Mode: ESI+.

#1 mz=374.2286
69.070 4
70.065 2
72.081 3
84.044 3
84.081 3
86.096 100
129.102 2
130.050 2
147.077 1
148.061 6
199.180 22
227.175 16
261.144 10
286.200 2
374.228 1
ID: Tentatively Ile-Ile-Glu, CCC(C)C(N)C(=O)NC(C(=O)NC(CCC(=O)O)C(=O)O)C(C)CC or a related isomer (C17H31N3O6, [M+H]+). Estimated probability 0.51. Retention 3.4 min.
Assigned peaks: 69.070 = C5H9+; 86.096 = C5H12N+; 148.061 = C5H10NO4+; 199.180 = C11H23N2O+; 227.175 = C12H23N2O2+; 261.144 = C11H21N2O5+; 374.228 = C17H32N3O6+ (precursor)
Ranked candidates for C17H31N3O6 [M+H]+: Ile-Ile-Glu, CCC(C)C(N)C(=O)NC(C(=O)NC(CCC(=O)O)C(=O)O)C(C)CC 17%; Leu-Leu-Glu, CC(C)CC(N)C(=O)NC(CC(C)C)C(=O)NC(CCC(=O)O)C(=O)O 10%; Ile-Leu-Glu, CCC(C)C(N)C(=O)NC(CC(C)C)C(=O)NC(CCC(=O)O)C(=O)O 7%; Leu-Ile-Glu, CCC(C)C(NC(=O)C(N)CC(C)C)C(=O)NC(CCC(=O)O)C(=O)O 5%; none of these 61%

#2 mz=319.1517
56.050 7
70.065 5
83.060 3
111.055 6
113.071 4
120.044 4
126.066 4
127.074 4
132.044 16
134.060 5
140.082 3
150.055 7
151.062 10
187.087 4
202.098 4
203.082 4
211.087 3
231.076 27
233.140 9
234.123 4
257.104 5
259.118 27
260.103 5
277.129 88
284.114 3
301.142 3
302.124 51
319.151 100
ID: Ion formula probably C14H19N6O3+. This scan alone may not settle the call. Estimated probability 0.74. Retention 3.2 min.
Assigned peaks: 56.050 = C3H6N+; 70.065 = C4H8N+; 111.055 = C5H7N2O+; 113.071 = C5H9N2O+; 120.044 = C7H6NO+; 126.066 = C5H8N3O+; 132.044 = C8H6NO+; 134.060 = C8H8NO+; 150.055 = C8H8NO2+; 151.062 = C6H7N4O+; 187.087 = C11H11N2O+; 202.098 = C11H12N3O+; 203.082 = C11H11N2O2+; 231.076 = C12H11N2O3+ (C2H8N4 lost); 233.140 = C12H17N4O+ (C2H2N2O2 lost); 234.123 = C12H16N3O2+ (C2H3N3O lost); 257.104 = C13H13N4O2+ (CH6N2O lost); 259.118 = C13H15N4O2+ (CH4N2O lost); 260.103 = C13H14N3O3+ (CH5N3 lost); 277.129 = C13H17N4O3+ (CH2N2 lost); 302.124 = C14H16N5O3+ (NH3 lost); 319.151 = C14H19N6O3+ (precursor)

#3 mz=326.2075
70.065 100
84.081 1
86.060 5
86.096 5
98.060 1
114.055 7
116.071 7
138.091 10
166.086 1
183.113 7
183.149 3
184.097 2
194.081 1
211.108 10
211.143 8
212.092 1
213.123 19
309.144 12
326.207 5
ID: Tentatively Ile-Pro-Pro, CCC(C)C(N)C(=O)N1CCCC1C(=O)N1CCCC1C(=O)O or a related isomer (C16H27N3O4, [M+H]+). Class: Polypeptides. Estimated probability 0.51. Retention 3.3 min.
Assigned peaks: 70.065 = C4H8N+; 86.060 = C4H8NO+; 86.096 = C5H12N+; 114.055 = C5H8NO2+; 116.071 = C5H10NO2+; 138.091 = C8H12NO+; 183.113 = C9H15N2O2+; 211.108 = C10H15N2O3+; 211.143 = C11H19N2O2+; 213.123 = C10H17N2O3+; 326.207 = C16H28N3O4+ (precursor)
Ranked candidates for C16H27N3O4 [M+H]+: Ile-Pro-Pro, CCC(C)C(N)C(=O)N1CCCC1C(=O)N1CCCC1C(=O)O 34%; Leu-Pro-Pro, CC(C)CC(N)C(=O)N1CCCC1C(=O)N1CCCC1C(=O)O 30%; none of these 36%

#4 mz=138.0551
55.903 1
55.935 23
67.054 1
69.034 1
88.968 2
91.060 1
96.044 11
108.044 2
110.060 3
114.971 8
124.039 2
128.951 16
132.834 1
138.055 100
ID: The ion is C7H8NO2+. Retention 3.3 min.

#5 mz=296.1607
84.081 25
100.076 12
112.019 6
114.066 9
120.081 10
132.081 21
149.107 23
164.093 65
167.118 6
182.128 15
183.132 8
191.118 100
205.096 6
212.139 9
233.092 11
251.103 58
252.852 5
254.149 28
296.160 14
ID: Ion formula probably C14H22N3O4+. This ion alone may not settle the call. Estimated probability 0.60. Retention 3.2 min.
Assigned peaks: 84.081 = C5H10N+; 100.076 = C5H10NO+; 114.066 = C4H8N3O+; 120.081 = C8H10N+; 132.081 = C9H10N+; 149.107 = C9H13N2+; 167.118 = C9H15N2O+; 182.128 = C9H16N3O+; 191.118 = C11H15N2O+; 212.139 = C10H18N3O2+ (C4H4O2 lost); 233.092 = C12H13N2O3+ (C2H9NO lost); 251.103 = C12H15N2O4+ (C2H7N lost); 296.160 = C14H22N3O4+ (precursor)

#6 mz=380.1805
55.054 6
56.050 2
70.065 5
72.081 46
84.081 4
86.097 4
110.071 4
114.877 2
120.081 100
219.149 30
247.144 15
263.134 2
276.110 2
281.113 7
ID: Tentatively Val-Phe-Asp, CC(C)C(N)C(=O)NC(Cc1ccccc1)C(=O)NC(CC(=O)O)C(=O)O or a related isomer (C18H25N3O6, [M+H]+). Class: Polypeptides. Estimated probability 0.64. Retention 3.3 min.
Assigned peaks: 55.054 = C4H7+; 70.065 = C4H8N+; 72.081 = C4H10N+; 84.081 = C5H10N+; 86.097 = C5H12N+; 120.081 = C8H10N+; 219.149 = C13H19N2O+; 247.144 = C14H19N2O2+; 281.113 = C13H17N2O5+ (C5H9NO lost)
Ranked candidates for C18H25N3O6 [M+H]+: Val-Phe-Asp, CC(C)C(N)C(=O)NC(Cc1ccccc1)C(=O)NC(CC(=O)O)C(=O)O 64%; none of these 36%

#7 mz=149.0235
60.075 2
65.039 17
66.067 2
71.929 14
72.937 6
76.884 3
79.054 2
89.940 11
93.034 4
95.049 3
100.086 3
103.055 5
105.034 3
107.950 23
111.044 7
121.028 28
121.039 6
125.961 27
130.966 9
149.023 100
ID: Likely inorganic or metal-containing ion. Estimated probability 0.80. Retention 3.2 min.

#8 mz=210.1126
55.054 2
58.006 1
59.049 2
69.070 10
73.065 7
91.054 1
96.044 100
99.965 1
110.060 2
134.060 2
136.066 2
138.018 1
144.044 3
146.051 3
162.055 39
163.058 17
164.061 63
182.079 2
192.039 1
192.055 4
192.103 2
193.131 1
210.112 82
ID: Ion formula probably C11H16NO3+. Estimated probability 0.76. Retention 3.3 min.
Assigned peaks: 69.070 = C5H9+; 73.065 = C4H9O+; 96.044 = C5H6NO+; 162.055 = C9H8NO2+ (C2H8O lost); 210.112 = C11H16NO3+ (precursor)
Ranked candidates for C11H15NO3 [M+H]+: 2-(3-hydroxypyridin-1-ium-1-yl)-4-methylpentanoate, CC(C)CC(C(=O)[O-])[n+]1cccc(O)c1 14%; none of these 86%

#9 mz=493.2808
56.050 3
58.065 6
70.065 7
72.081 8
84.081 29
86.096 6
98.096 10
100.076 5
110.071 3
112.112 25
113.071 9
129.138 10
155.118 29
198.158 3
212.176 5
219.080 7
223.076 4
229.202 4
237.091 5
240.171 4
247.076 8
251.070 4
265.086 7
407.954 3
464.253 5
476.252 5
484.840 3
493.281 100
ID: Tentatively O=C1CC2NCCCNCCCCN(CCCN1)C(=O)C1c3c(cccc32)OC1c1ccc(O)cc1 or a related isomer (C28H36N4O4, [M+H]+). Estimated probability 0.51. Retention 3.2 min.
Assigned peaks: 56.050 = C3H6N+; 58.065 = C3H8N+; 70.065 = C4H8N+; 72.081 = C4H10N+; 84.081 = C5H10N+; 86.096 = C5H12N+; 98.096 = C6H12N+; 100.076 = C5H10NO+; 110.071 = C5H8N3+; 112.112 = C7H14N+; 113.071 = C5H9N2O+; 129.138 = C7H17N2+; 155.118 = C8H15N2O+; 212.176 = C11H22N3O+; 219.080 = C16H11O+; 223.076 = C15H11O2+; 229.202 = C11H25N4O+; 237.091 = C16H13O2+; 240.171 = C12H22N3O2+; 247.076 = C17H11O2+; 251.070 = C16H11O3+; 265.086 = C17H13O3+; 464.253 = C27H34N3O4+ (CH3N lost); 493.281 = C28H37N4O4+ (precursor)
Ranked candidates for C28H36N4O4 [M+H]+: O=C1C2c3cc(ccc3OC2c2ccc(O)cc2)C2CC(O)=NCCCN1CCCCNCCCN2 30%; O=C1CC2NCCCNCCCCN(CCCN1)C(=O)C1c3c(cccc32)OC1c1ccc(O)cc1 18%; O=C1CC2NCCCNCCCCN(CCCN1)C(=O)C=Cc1ccc(O)c(c1)Oc1ccc2cc1 8%; none of these 44%

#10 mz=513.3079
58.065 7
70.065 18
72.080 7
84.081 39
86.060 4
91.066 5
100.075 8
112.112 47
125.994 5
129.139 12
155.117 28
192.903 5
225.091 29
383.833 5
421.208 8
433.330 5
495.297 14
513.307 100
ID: Precursor loses H2O to 495.297. By mass alone: 155.117 C8H15N2O+, 129.139 C7H17N2+, 112.112 C7H14N+, 100.075 C5H10NO+, 86.060 C4H8NO+, 84.081 C5H10N+, 72.080 C4H10N+, 70.065 C4H8N+, 58.065 C3H8N+. Possible markers: 84.081 (lysine or pipecolate immonium), 70.065 (proline immonium). Candidate ion formulas, none certain: C28H41N4O5+, score 0.13; C31H42N2NaO3+, score 0.10. Retention 3.1 min.

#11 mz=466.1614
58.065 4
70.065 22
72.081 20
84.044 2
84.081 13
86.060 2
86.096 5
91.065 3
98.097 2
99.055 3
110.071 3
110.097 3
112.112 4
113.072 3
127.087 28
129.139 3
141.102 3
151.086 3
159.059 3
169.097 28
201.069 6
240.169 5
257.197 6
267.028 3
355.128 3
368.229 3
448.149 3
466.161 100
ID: By mass alone: 169.097 C8H13N2O2+, 151.086 C8H11N2O+, 141.102 C7H13N2O+, 129.139 C7H17N2+, 127.087 C6H11N2O+, 112.112 C7H14N+, 110.097 C7H12N+, 110.071 C5H8N3+, 99.055 C4H7N2O+, 98.097 C6H12N+, 86.096 C5H12N+, 86.060 C4H8NO+, 84.081 C5H10N+, 84.044 C4H6NO+, 72.081 C4H10N+, 70.065 C4H8N+, 58.065 C3H8N+. Possible markers: 86.096 (leucine or isoleucine immonium), 84.081 (lysine or pipecolate immonium), 70.065 (proline immonium). Retention 3.3 min.

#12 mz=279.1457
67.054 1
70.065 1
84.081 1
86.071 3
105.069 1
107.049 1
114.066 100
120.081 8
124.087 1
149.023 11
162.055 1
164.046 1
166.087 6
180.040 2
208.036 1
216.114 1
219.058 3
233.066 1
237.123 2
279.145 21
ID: [M+H]+ of C13H18N4O3; probably CN(CC(=O)NC(Cc1ccccc1)C(=O)O)C(=N)N or a near isomer. Estimated probability 0.71. Retention 3.4 min.
Assigned peaks: 114.066 = C4H8N3O+; 120.081 = C8H10N+; 149.023 = C8H5O3+; 166.087 = C9H12NO2+; 279.145 = C13H19N4O3+ (precursor)
Ranked candidates for C13H18N4O3 [M+H]+: CN(CC(=O)NC(Cc1ccccc1)C(=O)O)C(=N)N 71%; none of these 29%

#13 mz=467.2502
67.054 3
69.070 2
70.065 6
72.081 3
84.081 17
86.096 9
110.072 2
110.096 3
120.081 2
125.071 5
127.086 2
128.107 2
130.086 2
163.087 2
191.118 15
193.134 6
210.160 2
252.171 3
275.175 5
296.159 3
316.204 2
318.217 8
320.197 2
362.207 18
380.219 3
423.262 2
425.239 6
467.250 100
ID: Ion formula probably C22H35N4O7+. Estimated probability 0.66. Retention 3.4 min.
Assigned peaks: 67.054 = C5H7+; 69.070 = C5H9+; 70.065 = C4H8N+; 72.081 = C4H10N+; 84.081 = C5H10N+; 86.096 = C5H12N+; 110.072 = C5H8N3+; 110.096 = C7H12N+; 120.081 = C8H10N+; 125.071 = C6H9N2O+; 127.086 = C6H11N2O+; 128.107 = C7H14NO+; 130.086 = C6H12NO2+; 163.087 = C9H11N2O+; 191.118 = C11H15N2O+; 193.134 = C11H17N2O+; 210.160 = C11H20N3O+; 252.171 = C13H22N3O2+; 275.175 = C16H23N2O2+; 316.204 = C20H28O3+•; 318.217 = C18H28N3O2+; 320.197 = C17H26N3O3+; 362.207 = C19H28N3O4+; 425.239 = C20H33N4O6+ (C2H2O lost); 467.250 = C22H35N4O7+ (precursor)
Ranked candidates for C22H34N4O7 [M+H]+: CC(=O)NC(CCCCN=c1ccn(CCCCC(NC(C)=O)C(=O)O)c(C)c1O)C(=O)O 11%; none of these 89%

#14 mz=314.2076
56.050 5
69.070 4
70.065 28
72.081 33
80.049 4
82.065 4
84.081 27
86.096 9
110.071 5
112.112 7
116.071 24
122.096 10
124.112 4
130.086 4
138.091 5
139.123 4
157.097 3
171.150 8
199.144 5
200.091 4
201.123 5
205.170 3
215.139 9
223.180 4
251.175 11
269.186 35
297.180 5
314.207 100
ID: The ion is C15H28N3O4+. Class: Carboxylic acids and derivatives. This scan alone may not settle the call. Estimated probability 0.95. Retention 3.2 min.
Assigned peaks: 56.050 = C3H6N+; 69.070 = C5H9+; 70.065 = C4H8N+; 72.081 = C4H10N+; 80.049 = C5H6N+; 82.065 = C5H8N+; 84.081 = C5H10N+; 86.096 = C5H12N+; 110.071 = C5H8N3+; 112.112 = C7H14N+; 116.071 = C5H10NO2+; 122.096 = C8H12N+; 124.112 = C8H14N+; 130.086 = C6H12NO2+; 138.091 = C8H12NO+; 139.123 = C8H15N2+; 157.097 = C7H13N2O2+; 171.150 = C9H19N2O+; 199.144 = C10H19N2O2+; 200.091 = C9H14NO4+; 201.123 = C9H17N2O3+; 205.170 = C13H21N2+; 215.139 = C10H19N2O3+ (C5H9NO lost); 223.180 = C13H23N2O+ (C2H5NO3 lost); 251.175 = C14H23N2O2+ (CH5NO2 lost); 269.186 = C14H25N2O3+ (CH3NO lost); 297.180 = C15H25N2O4+ (NH3 lost); 314.207 = C15H28N3O4+ (precursor)

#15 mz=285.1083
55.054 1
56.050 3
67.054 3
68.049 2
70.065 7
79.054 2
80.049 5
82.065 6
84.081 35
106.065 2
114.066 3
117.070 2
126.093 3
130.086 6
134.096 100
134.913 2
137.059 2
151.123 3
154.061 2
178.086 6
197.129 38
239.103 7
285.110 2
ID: Candidate ion formulas, none certain: C12H17N2O6+, score 0.90. If right, neutral C12H16N2O6, [M+H]+. Assuming C12H17N2O6+: main product ions: 239.103 C11H15N2O4+, 197.129 C10H17N2O2+, 178.086 C10H12NO2+, 134.096 C9H12N+, 130.086 C6H12NO2+, 84.081 C5H10N+, 82.065 C5H8N+, 80.049 C5H6N+, 70.065 C4H8N+. Retention 3.2 min.

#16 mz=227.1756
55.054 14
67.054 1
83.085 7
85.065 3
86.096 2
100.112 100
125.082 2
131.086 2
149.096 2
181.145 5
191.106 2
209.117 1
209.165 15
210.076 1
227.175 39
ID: Ion formula probably C12H23N2O2+. Estimated probability 0.86. Retention 3.4 min.
Assigned peaks: 55.054 = C4H7+; 83.085 = C6H11+; 100.112 = C6H14N+; 209.165 = C12H21N2O+ (H2O lost); 227.175 = C12H23N2O2+ (precursor)

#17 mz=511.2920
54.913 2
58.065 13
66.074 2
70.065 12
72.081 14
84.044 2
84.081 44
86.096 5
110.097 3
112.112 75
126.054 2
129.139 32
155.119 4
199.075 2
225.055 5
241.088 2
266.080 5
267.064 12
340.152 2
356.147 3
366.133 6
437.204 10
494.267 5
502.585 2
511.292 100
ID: Ion formula probably C28H39N4O5+. This ion alone may not settle the call. Estimated probability 0.71. Retention 3.2 min.
Assigned peaks: 58.065 = C3H8N+; 70.065 = C4H8N+; 72.081 = C4H10N+; 84.081 = C5H10N+; 86.096 = C5H12N+; 110.097 = C7H12N+; 112.112 = C7H14N+; 129.139 = C7H17N2+; 155.119 = C8H15N2O+; 225.055 = C14H9O3+; 266.080 = C16H12NO3+; 267.064 = C16H11O4+; 366.133 = C21H20NO5+; 511.292 = C28H39N4O5+ (precursor)

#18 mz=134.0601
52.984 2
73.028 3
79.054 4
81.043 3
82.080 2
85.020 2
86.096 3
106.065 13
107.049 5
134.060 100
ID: C8H8NO+; most likely C8H7NO as [M+H]+. No structure assigned. This scan alone may not settle the call. Estimated probability 0.72. Retention 3.3 min.
Assigned peaks: 79.054 = C6H7+ (C2HNO lost); 106.065 = C7H8N+ (CO lost); 107.049 = C7H7O+ (HCN lost); 134.060 = C8H8NO+ (precursor)
Ranked candidates for C8H7NO [M+H]+: 2-Oxindole, O=C1Cc2ccccc2N1 16%; 4-(2H-azirin-3-yl)phenol, Oc1ccc(C2=NC2)cc1 3%; none of these 81%

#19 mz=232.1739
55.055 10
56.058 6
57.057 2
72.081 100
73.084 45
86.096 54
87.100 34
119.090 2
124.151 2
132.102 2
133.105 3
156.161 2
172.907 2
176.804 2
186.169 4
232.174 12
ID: Tentatively ValylIsoleucine, CCC(C)C(NC(=O)C(N)C(C)C)C(=O)O or a related isomer (C11H22N2O3, [M+H]+). What was isolated is the M+1 isotope of that ion. Estimated probability 0.51. Retention 3.1 min.

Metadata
Organism or sample type: Mus musculus
Instrument: Q Exactive
Preparation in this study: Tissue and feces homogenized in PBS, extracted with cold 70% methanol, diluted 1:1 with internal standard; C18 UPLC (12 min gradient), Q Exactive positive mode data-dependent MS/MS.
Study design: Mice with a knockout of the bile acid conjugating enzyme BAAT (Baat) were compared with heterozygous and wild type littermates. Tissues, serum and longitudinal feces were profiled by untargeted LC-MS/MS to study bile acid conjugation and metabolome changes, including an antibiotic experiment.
Material: feces
Extract: 70% methanol
Genotype: heterozygous Baat knockout
Project: BAAT knockout mouse metabolome
